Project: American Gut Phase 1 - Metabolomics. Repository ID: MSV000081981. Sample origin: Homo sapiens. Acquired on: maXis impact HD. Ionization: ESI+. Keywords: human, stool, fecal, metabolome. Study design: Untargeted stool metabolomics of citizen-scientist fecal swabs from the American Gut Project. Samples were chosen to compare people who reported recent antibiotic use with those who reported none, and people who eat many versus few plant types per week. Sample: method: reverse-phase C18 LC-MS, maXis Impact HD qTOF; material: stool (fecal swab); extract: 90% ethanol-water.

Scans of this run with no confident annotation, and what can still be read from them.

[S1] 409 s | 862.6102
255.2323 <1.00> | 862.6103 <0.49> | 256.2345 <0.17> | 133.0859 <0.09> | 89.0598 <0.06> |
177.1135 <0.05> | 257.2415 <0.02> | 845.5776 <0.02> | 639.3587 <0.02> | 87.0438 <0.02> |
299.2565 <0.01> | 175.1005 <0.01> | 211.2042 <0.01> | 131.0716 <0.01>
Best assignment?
Likely CCCCCCCCCCCCCC(=O)OCCOCCOCCOCCOCCOCCOCCOCCOCCOCCOCCOCCOCCOCCO or a close isomer (C42H84O16, [M+NH4]+). Estimated probability 0.78.
Structure candidates for C42H84O16 [M+NH4]+, most likely first: CCCCCCCCCCCCCC(=O)OCCOCCOCCOCCOCCOCCOCCOCCOCCOCCOCCOCCOCCOCCO: 0.78; none of these: 0.22
Peaks: 862.6103: precursor; 255.2323: C16H31O2+; 133.0859: C6H13O3+; 89.0598: C4H9O2+

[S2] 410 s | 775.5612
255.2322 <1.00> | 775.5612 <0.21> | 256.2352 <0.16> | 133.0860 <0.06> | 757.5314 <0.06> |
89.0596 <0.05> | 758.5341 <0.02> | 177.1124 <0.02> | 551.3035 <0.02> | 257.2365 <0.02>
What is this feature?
Best ion formula, uncertain: C39H81O14+. The selected precursor is its M+2 isotope peak. Estimated probability 0.68.

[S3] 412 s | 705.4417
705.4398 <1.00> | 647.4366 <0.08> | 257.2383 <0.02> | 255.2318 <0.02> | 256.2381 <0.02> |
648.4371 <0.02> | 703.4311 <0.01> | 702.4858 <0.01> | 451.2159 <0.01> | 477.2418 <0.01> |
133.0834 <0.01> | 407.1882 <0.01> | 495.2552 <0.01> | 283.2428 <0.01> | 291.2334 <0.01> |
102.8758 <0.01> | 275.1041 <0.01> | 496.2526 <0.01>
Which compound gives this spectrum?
C34H66NaO13+; most likely C34H66O13 as [M+Na]+. No structure assigned. This scan alone may not settle the call. Estimated probability 0.86.
Structure candidates for C34H66O13 [M+Na]+, most likely first: CCCCCCCCCCCCCC(=O)OCCOCCOCCOCCOCCOCCOCCOCCOCCOCC(=O)O (in silico): 0.17; none of these: 0.83
Peaks: 705.4398: precursor; 283.2428: C21H31+; 255.2318: C16H31O2+

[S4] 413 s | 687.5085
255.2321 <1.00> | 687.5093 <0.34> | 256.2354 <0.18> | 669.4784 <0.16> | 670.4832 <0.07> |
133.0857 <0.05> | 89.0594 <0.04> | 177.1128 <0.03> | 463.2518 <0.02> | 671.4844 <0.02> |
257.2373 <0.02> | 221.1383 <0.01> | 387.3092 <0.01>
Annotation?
Best ion formula, uncertain: C35H73O12+. The selected precursor is its M+2 isotope peak. Estimated probability 0.71.

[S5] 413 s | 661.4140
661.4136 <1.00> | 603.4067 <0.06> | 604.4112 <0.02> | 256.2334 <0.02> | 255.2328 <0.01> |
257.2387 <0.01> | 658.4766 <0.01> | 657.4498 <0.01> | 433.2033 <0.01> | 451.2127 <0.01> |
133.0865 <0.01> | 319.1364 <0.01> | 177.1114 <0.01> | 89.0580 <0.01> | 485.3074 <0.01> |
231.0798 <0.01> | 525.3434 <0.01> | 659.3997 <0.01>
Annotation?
C32H62NaO12+; most likely C32H62O12 as [M+Na]+. No structure assigned. This scan alone may not settle the call. Estimated probability 0.89.
Structure candidates for C32H62O12 [M+Na]+, most likely first: CCCCCCCCCCCCCC(=O)OCCOCCOCCOCCOCCOCCOCCOCCOCC(=O)O (in silico): 0.17; none of these: 0.83
Peaks: 661.4136: precursor; 525.3434: C29H49O8+; 485.3074: C24H46NaO8+; 451.2127: C18H36NaO11+; 433.2033: C18H34NaO10+; 255.2328: C16H31O2+; 231.0798: C17H11O+; 177.1114: C8H17O4+; 133.0865: C6H13O3+

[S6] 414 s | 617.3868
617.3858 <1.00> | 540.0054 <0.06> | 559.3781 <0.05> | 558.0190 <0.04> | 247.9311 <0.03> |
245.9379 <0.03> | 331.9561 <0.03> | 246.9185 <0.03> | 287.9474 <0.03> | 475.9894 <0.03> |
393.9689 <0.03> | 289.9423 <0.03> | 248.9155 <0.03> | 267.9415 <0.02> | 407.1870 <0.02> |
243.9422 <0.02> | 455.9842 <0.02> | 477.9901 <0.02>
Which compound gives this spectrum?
Best ion formula, uncertain: C30H58NaO11+. This scan alone may not settle the call.

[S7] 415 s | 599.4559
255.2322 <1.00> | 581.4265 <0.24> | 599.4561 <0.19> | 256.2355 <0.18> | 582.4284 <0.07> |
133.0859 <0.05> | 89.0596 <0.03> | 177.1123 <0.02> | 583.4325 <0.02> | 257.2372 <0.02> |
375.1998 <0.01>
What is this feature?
Best ion formula, uncertain: C31H65O10+. The selected precursor is its M+2 isotope peak. Estimated probability 0.58.

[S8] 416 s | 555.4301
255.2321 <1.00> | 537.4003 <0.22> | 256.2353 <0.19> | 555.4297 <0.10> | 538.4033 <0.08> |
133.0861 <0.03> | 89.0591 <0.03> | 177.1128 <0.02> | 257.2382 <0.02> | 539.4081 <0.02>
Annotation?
Best ion formula, uncertain: C29H61O9+. The selected precursor is its M+2 isotope peak. Estimated probability 0.54.
